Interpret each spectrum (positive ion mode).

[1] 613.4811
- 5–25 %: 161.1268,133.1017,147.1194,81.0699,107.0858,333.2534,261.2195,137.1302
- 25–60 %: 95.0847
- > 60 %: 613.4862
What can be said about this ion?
Best ion formula, uncertain: C39H65O5+. RT = 22.5 min

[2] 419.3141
- 5–25 %: 79.0534 [C6H7+],106.0762,57.0690 [C4H9+],70.0769,151.9471,150.0248,417.7248,127.1514
- 25–60 %: 71.0852 [C5H11+]
- > 60 %: 149.0229 [C8H5O3+]
Annotation?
Likely formula C26H42O4 ([M+H]+, ion C26H43O4+). Likely class: Benzene and substituted derivatives. RT = 22.6 min.
Structure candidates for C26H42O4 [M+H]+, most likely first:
- Diisononyl phthalate, CC(C)CCCCCCOC(=O)c1ccccc1C(=O)OCCCCCCC(C)C: 19%
- bis(4,5,5-trimethylhexyl) benzene-1,2-dicarboxylate, CC(CCCOC(=O)c1ccccc1C(=O)OCCCC(C)C(C)(C)C)C(C)(C)C: 8%
- Octyl decyl phthalate, CCCCCCCCCCOC(=O)c1ccccc1C(=O)OCCCCCCCC: 5%
- bis(4,6-dimethylheptyl) benzene-1,2-dicarboxylate, CC(C)CC(C)CCCOC(=O)c1ccccc1C(=O)OCCCC(C)CC(C)C: 4%
- bis(4,5-dimethylheptyl) benzene-1,2-dicarboxylate, CCC(C)C(C)CCCOC(=O)c1ccccc1C(=O)OCCCC(C)C(C)CC: 4%
- something else: 60%

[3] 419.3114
- 5–25 %: 85.1020 [C6H13+],127.1482 [C9H19+],86.1044,201.0370,249.0290,213.1243,151.0791,151.0977
- 25–60 %: 57.0694 [C4H9+]
- > 60 %: 149.0239 [C8H5O3+]
What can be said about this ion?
Best ion formula, uncertain: C26H43O4+. Likely class: Benzene and substituted derivatives. RT = 22.6 min.
Structure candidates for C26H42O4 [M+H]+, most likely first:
- Diisononyl phthalate, CC(C)CCCCCCOC(=O)c1ccccc1C(=O)OCCCCCCC(C)C: 26%
- Octyl decyl phthalate, CCCCCCCCCCOC(=O)c1ccccc1C(=O)OCCCCCCCC: 4%
- Bis(3,5,5-trimethylhexyl) phthalate, CC(CCOC(=O)c1ccccc1C(=O)OCCC(C)CC(C)(C)C)CC(C)(C)C: 3%
- something else: 67%

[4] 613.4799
- 5–25 %: 93.0699 [C7H9+],119.0860 [C9H11+],131.0836,89.0596,159.1161 [C12H15+]
- 25–60 %: 109.1014 [C8H13+],95.0844 [C7H11+],121.1009 [C9H13+],133.0993
- > 60 %: 613.4830 [C39H65O5+ precursor]
Which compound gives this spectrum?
Likely formula C39H64O5 ([M+H]+, ion C39H65O5+). Likely class: Glycerolipids. RT = 22.7 min

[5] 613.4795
- 5–25 %: 81.0685 [C6H9+],109.1010 [C8H13+],107.0849 [C8H11+],95.0843 [C7H11+],159.1167 [C12H15+],93.0706 [C7H9+],171.1210,145.1036,147.1145
- > 60 %: 613.4825 [C39H65O5+ precursor]
Annotation?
Likely formula C39H64O5 ([M+H]+, ion C39H65O5+). Likely class: Glycerolipids. RT = 22.7 min

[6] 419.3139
- 5–25 %: 85.1001 [C6H13+],144.0076,151.0261,71.0858 [C5H11+],150.0350,128.1500,175.0720,211.0296,261.2237
- > 60 %: 149.0233 [C8H5O3+]
Identity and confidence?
Likely formula C26H42O4 ([M+H]+, ion C26H43O4+). Likely class: Benzene and substituted derivatives. RT = 22.7 min

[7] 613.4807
- 5–25 %: 261.2210 [C18H29O+],121.1026,259.2038 [C18H27O+],83.0845 [C6H11+],149.1336,145.1022,131.0833,107.0854 [C8H11+],81.0697 [C6H9+]
- > 60 %: 613.4819 [C39H65O5+ precursor]
Identity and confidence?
Likely formula C39H64O5 ([M+H]+, ion C39H65O5+). RT = 22.7 min

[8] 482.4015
- 5–25 %: 177.1114,45.0332 [C2H5O+],89.0856,107.0706 [C4H11O3+],44.9241,133.0887,197.1252,465.3715
- 25–60 %: 89.0586
- > 60 %: 283.1737 [C12H27O7+]
Identity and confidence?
Likely formula C25H52O7 ([M+NH4]+, ion C25H56NO7+). Likely class: Organooxygen compounds. A better scan would help confirm this. RT = 22.8 min.
Structure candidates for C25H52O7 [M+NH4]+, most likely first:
- CCCCCCCCCCCCCOCCOCCOCCOCCOCCOCCO: 22%
- CCCCCCCCCCCC(C)OCCOCCOCCOCCOCCOCCO (in silico): 5%
- something else: 73%

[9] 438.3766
- 5–25 %: 63.0071 [CH3O3+],91.9445,93.0718,90.0625,89.0781
- 25–60 %: 45.0320,133.0873,89.0591,151.0982 [C9H13NO+•]
- > 60 %: 239.1475 [C10H23O6+]
Best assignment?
Best ion formula, uncertain: C23H52NO6+. A better scan would help confirm this. RT = 22.8 min

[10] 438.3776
- 5–25 %: 421.3476,57.0748,207.0941,160.9692,195.1214 [C8H19O5+],123.8533
- 25–60 %: 133.0857
- > 60 %: 89.0599,239.1481 [C10H23O6+],45.0328 [C2H5O+]
Which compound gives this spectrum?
Likely formula C23H48O6 ([M+NH4]+, ion C23H52NO6+). Likely class: Organooxygen compounds. RT = 22.9 min.
Structure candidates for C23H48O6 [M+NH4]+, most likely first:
- 2-[2-[2-[2-(2-tridecoxyethoxy)ethoxy]ethoxy]ethoxy]ethanol, CCCCCCCCCCCCCOCCOCCOCCOCCOCCO: 38%
- CCCCCCCCCC(CCC)OCCOCCOCCOCCOCCO: 4%
- CCCCCCCOCCOCCOCCOCCOCCOCCCCCC: 3%
- something else: 55%

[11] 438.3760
- 5–25 %: 240.1516,177.1115,109.0995,90.0631,71.0831,195.1196
- 25–60 %: 133.0852,45.0338 [C2H5O+]
- > 60 %: 239.1479 [C10H23O6+],89.0593
What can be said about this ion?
Best ion formula, uncertain: C23H52NO6+. RT = 22.9 min.
Structure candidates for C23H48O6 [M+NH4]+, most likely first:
- 2-[2-[2-[2-(2-tridecoxyethoxy)ethoxy]ethoxy]ethoxy]ethanol, CCCCCCCCCCCCCOCCOCCOCCOCCOCCO: 38%
- something else: 62%

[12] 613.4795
- 5–25 %: 81.0698 [C6H9+],109.0997 [C8H13+],123.1165 [C9H15+],107.0849 [C8H11+],135.1158 [C10H15+],95.0856 [C7H11+],159.1174 [C12H15+],261.2193 [C18H29O+],105.0694 [C8H9+]
- > 60 %: 613.4844 [C39H65O5+ precursor]
Annotation?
Likely formula C39H64O5 ([M+H]+, ion C39H65O5+). RT = 22.9 min

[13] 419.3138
- 5–25 %: 71.0585,85.1006 [C6H13+],139.0744 [C8H11O2+],71.0968,121.0422,71.0130 [C3H3O2+],121.0278 [C7H5O2+],177.1264 [C12H17O+],143.9784
- > 60 %: 149.0231 [C8H5O3+]
Best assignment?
Likely formula C26H42O4 ([M+H]+, ion C26H43O4+). Likely class: Benzene and substituted derivatives. RT = 22.9 min

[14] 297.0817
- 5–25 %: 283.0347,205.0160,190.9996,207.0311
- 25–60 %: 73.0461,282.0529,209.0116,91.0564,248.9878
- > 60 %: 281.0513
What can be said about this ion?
Best ion formula, uncertain: C12H13F3N2NaO2+. A better scan would help confirm this. RT = 23.0 min

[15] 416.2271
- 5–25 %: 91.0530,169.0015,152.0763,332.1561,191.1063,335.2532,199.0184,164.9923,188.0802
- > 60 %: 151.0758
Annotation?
Not annotated. RT = 23.1 min

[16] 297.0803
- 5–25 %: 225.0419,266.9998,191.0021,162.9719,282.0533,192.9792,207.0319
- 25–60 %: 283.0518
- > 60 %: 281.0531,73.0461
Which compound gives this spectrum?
Best ion formula, uncertain: C12H13F3N2NaO2+. A better scan would help confirm this. RT = 23.1 min

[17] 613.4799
- 5–25 %: 95.0853 [C7H11+],109.1004 [C8H13+],81.0685 [C6H9+],175.1468 [C13H19+],123.1184,133.1011 [C10H13+],89.0599,97.1013 [C7H13+],83.0841 [C6H11+]
- > 60 %: 613.4859 [C39H65O5+ precursor]
Which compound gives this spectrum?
Best ion formula, uncertain: C39H65O5+. RT = 23.1 min

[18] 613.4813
- 5–25 %: 109.1015 [C8H13+],259.2054 [C18H27O+],121.1014 [C9H13+],145.1017 [C11H13+],95.0843 [C7H11+],119.0832,83.0869,93.0687 [C7H9+]
- 25–60 %: 81.0708 [C6H9+]
- > 60 %: 613.4835 [C39H65O5+ precursor]
Identity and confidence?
Likely formula C39H64O5 ([M+H]+, ion C39H65O5+). Likely class: Glycerolipids. RT = 23.1 min

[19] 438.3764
- 5–25 %: 93.0670,151.0961 [C6H15O4+],177.1125,355.2121,240.1484,135.1208
- 25–60 %: 45.0341 [C2H5O+],89.0602,133.0852
- > 60 %: 239.1473 [C10H23O6+]
Identity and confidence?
Best ion formula, uncertain: C23H52NO6+. RT = 23.1 min.
Structure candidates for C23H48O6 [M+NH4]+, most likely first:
- 2-[2-[2-[2-(2-tridecoxyethoxy)ethoxy]ethoxy]ethoxy]ethanol, CCCCCCCCCCCCCOCCOCCOCCOCCOCCO: 30%
- something else: 70%

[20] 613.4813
- 5–25 %: 95.0841 [C7H11+],133.1002 [C10H13+],135.1156 [C10H15+],147.1158 [C11H15+],121.1003 [C9H13+],69.0703 [C5H9+],109.1007 [C8H13+],175.1493,119.0873
- > 60 %: 613.4861 [C39H65O5+ precursor]
What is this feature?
Best ion formula, uncertain: C39H65O5+. RT = 23.1 min

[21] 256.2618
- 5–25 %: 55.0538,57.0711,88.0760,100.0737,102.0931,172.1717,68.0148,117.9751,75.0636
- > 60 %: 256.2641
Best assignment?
Likely formula C16H33NO ([M+H]+, ion C16H34NO+). RT = 23.3 min

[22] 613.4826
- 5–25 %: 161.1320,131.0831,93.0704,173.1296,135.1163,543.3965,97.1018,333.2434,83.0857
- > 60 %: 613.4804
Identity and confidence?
Best ion formula, uncertain: C39H65O5+. RT = 23.3 min

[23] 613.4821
- 5–25 %: 335.2581 [C21H35O3+],161.1323 [C12H17+],105.0695 [C8H9+],221.1359,83.0846 [C6H11+],159.1176 [C12H15+]
- 25–60 %: 81.0698 [C6H9+],121.0993,135.1172 [C10H15+]
- > 60 %: 613.4868 [C39H65O5+ precursor]
Annotation?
Likely formula C39H64O5 ([M+H]+, ion C39H65O5+). Likely class: Glycerolipids. RT = 23.3 min

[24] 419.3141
- 5–25 %: 71.0855 [C5H11+],123.0796 [C8H11O+],417.3676,83.0840,152.0785,211.1083,95.0851 [C7H11+],121.0454,151.0777
- > 60 %: 149.0239 [C8H5O3+]
Which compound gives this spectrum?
Likely formula C26H42O4 ([M+H]+, ion C26H43O4+). Likely class: Benzene and substituted derivatives. RT = 23.4 min.
Structure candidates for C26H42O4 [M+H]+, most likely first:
- Diisononyl phthalate, CC(C)CCCCCCOC(=O)c1ccccc1C(=O)OCCCCCCC(C)C: 19%
- bis(4,6-dimethylheptyl) benzene-1,2-dicarboxylate, CC(C)CC(C)CCCOC(=O)c1ccccc1C(=O)OCCCC(C)CC(C)C: 7%
- bis(4,5-dimethylheptyl) benzene-1,2-dicarboxylate, CCC(C)C(C)CCCOC(=O)c1ccccc1C(=O)OCCCC(C)C(C)CC: 5%
- bis(4,5,5-trimethylhexyl) benzene-1,2-dicarboxylate, CC(CCCOC(=O)c1ccccc1C(=O)OCCCC(C)C(C)(C)C)C(C)(C)C: 5%
- Octyl decyl phthalate, CCCCCCCCCCOC(=O)c1ccccc1C(=O)OCCCCCCCC: 4%
- something else: 60%

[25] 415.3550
- 5–25 %: 177.0936,80.0543,157.0193,142.9805,124.0829,286.1288,117.9617,247.1628,300.7854
- > 60 %: 151.0747 [C9H11O2+]
Annotation?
Best ion formula, uncertain: C28H47O2+. Likely class: Prenol lipids. RT = 23.4 min.
Structure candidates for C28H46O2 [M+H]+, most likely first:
- CC(C)=CCCC(C)CCCC(C)CCCC1(C)CCc2cc(O)c(C)c(C)c2O1: 14%
- CC(C)=CCCC(C)CCCC(C)CCCC1(C)CCc2c(C)c(O)cc(C)c2O1: 6%
- CC(=CCCC1(C)CCc2cc(O)c(C)c(C)c2O1)CCCC(C)CCCC(C)C: 4%
- CC(=CCCC(C)CCCC1(C)CCc2c(C)c(O)cc(C)c2O1)CCCC(C)C: 4%
- CC(=CCCC(C)CCCC1(C)CCc2cc(O)c(C)c(C)c2O1)CCCC(C)C: 4%
- something else: 68%

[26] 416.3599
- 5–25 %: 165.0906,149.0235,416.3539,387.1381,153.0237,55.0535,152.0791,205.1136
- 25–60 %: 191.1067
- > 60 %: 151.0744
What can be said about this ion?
Best ion formula, uncertain: C28H47O2+. What was isolated is the M+1 isotope of that ion. RT = 23.5 min

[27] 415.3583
- 5–25 %: 95.0847 [C7H11+],205.1225 [C13H17O2+],135.0791 [C9H11O+],159.8111,353.8561,150.0663 [C9H10O2+•],165.1671,352.7954
- 25–60 %: 177.0921
- > 60 %: 151.0755 [C9H11O2+]
Identity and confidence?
Best ion formula, uncertain: C28H47O2+. A better scan would help confirm this. RT = 23.6 min.
Structure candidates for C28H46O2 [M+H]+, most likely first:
- dehydro-gamma-tocopherol, Cc1c(O)cc2c(c1C)OC(C)(CCCC(C)CCCC(C)CCCC(C)C)C=C2: 14%
- CC(=CCCC1(C)CCc2cc(O)c(C)c(C)c2O1)CCCC(C)CCCC(C)C: 9%
- CC(C)=CCCC(C)CCCC(C)CCCC1(C)CCc2cc(O)c(C)c(C)c2O1: 7%
- CC(=CCCC(C)CCCC1(C)CCc2cc(O)c(C)c(C)c2O1)CCCC(C)C: 5%
- CC(=CCCC1(C)CCc2c(C)c(O)cc(C)c2O1)CCCC(C)CCCC(C)C: 3%
- something else: 62%

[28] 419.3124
- 5–25 %: 96.9951,121.0398,151.0743 [C9H11O2+],99.0799 [C6H11O+],107.0894,301.1783,73.0265,85.1009 [C6H13+]
- 25–60 %: 71.0851 [C5H11+]
- > 60 %: 149.0227 [C8H5O3+]
What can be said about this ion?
Ion formula C26H43O4+; adduct and structure open. A better scan would help confirm this. RT = 23.7 min.
Structure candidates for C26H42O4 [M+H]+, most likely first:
- bis(2,2-dimethylheptyl) benzene-1,2-dicarboxylate, CCCCCC(C)(C)COC(=O)c1ccccc1C(=O)OCC(C)(C)CCCCC: 4%
- Maxacalcitol, C=C1C(=CC=C2CCCC3(C)C2CCC3C(C)OCCC(C)(C)O)CC(O)CC1O: 4%
- CCCC(C)(C)CCCOC(=O)c1ccccc1C(=O)OCCCC(C)CC(C)C: 4%
- bis(5-ethylheptyl) benzene-1,2-dicarboxylate, CCC(CC)CCCCOC(=O)c1ccccc1C(=O)OCCCCC(CC)CC: 3%
- something else: 85%

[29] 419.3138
- 5–25 %: 71.0844 [C5H11+],57.0723,152.0758,127.1460,123.1180,150.0271,147.0630,181.0307,222.9731
- > 60 %: 149.0228 [C8H5O3+]
What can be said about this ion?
Likely formula C26H42O4 ([M+H]+, ion C26H43O4+). Likely class: Benzene and substituted derivatives. A better scan would help confirm this. RT = 23.7 min.
Structure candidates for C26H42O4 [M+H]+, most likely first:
- Diisononyl phthalate, CC(C)CCCCCCOC(=O)c1ccccc1C(=O)OCCCCCCC(C)C: 6%
- Octyl decyl phthalate, CCCCCCCCCCOC(=O)c1ccccc1C(=O)OCCCCCCCC: 4%
- something else: 90%

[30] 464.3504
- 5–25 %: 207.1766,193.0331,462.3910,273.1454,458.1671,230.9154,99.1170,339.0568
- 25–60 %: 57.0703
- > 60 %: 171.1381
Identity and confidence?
Fragments with one fitting formula: 99.1170 C7H15+, 57.0703 C4H9+. RT = 24.1 min

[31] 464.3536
- ≤ 5 %: 73.0275 [C3H5O2+]
- 5–25 %: 173.1427,312.9714,426.1407,127.1167,125.0163,321.2307,447.3329 [C24H47O7+ (NH3 lost)]
- 25–60 %: 172.1411
- > 60 %: 171.1368 [C10H19O2+]
Best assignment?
Tentatively Tetraethylene glycol di(2-ethylhexanoate), CCCCC(CC)C(=O)OCCOCCOCCOCCOC(=O)C(CC)CCCC (C24H46O7, [M+NH4]+). RT = 24.1 min.
Structure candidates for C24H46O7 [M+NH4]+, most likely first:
- Tetraethylene glycol di(2-ethylhexanoate), CCCCC(CC)C(=O)OCCOCCOCCOCCOC(=O)C(CC)CCCC: 57%
- something else: 43%

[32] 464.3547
- ≤ 5 %: 73.0284,101.0584,133.0850,46.0645
- 5–25 %: 57.0699 [C4H9+],172.1414
- > 60 %: 171.1384 [C10H19O2+]
Which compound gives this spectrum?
Tentatively Tetraethylene glycol di(2-ethylhexanoate), CCCCC(CC)C(=O)OCCOCCOCCOCCOC(=O)C(CC)CCCC (C24H46O7, [M+NH4]+). RT = 24.2 min.
Structure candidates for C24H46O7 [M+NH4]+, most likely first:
- Tetraethylene glycol di(2-ethylhexanoate), CCCCC(CC)C(=O)OCCOCCOCCOCCOC(=O)C(CC)CCCC: 64%
- something else: 36%

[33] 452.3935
- 5–25 %: 221.1400,134.0901,151.0983 [C9H13NO+•],155.1066 [C9H15O2+],177.1151
- 25–60 %: 133.0857,89.0592,45.0336 [C2H5O+],240.1520
- > 60 %: 239.1490 [C10H23O6+]
Annotation?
Best ion formula, uncertain: C24H54NO6+. A better scan would help confirm this. RT = 24.2 min.
Structure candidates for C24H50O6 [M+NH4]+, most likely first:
- CCCCCCCCCCCCCCOCCOCCOCCOCCOCCO: 27%
- CCCCCCCOCCOCCOCCOCCOCCOCCCCCCC: 6%
- something else: 67%

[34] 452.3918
- 5–25 %: 151.0967 [C6H15O4+],177.1123,187.0379,89.0741,71.0862 [C5H11+],221.1415
- 25–60 %: 89.0601,133.0874
- > 60 %: 239.1484 [C10H23O6+],45.0333 [C2H5O+]
Identity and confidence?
Best ion formula, uncertain: C24H54NO6+. A better scan would help confirm this. RT = 24.2 min

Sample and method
Source: Nepenthes x ventrata
Instrument: Bruker Daltonics maXis series
Study design: Leaf blades and pitcher tissue of the carnivorous hybrid Nepenthes x ventrata were compared by untargeted LC-MS metabolomics. Pitchers were either fed Drosophila melanogaster for 72 h or left unfed, and polar and non-polar extracts were analysed.
Time: 72 h
Treatment: fed Drosophila melanogaster
Material: pitcher tissue
Extract: polar (methanol buffer)
Method: diluted 1:10 injection, positive mode
Dataset: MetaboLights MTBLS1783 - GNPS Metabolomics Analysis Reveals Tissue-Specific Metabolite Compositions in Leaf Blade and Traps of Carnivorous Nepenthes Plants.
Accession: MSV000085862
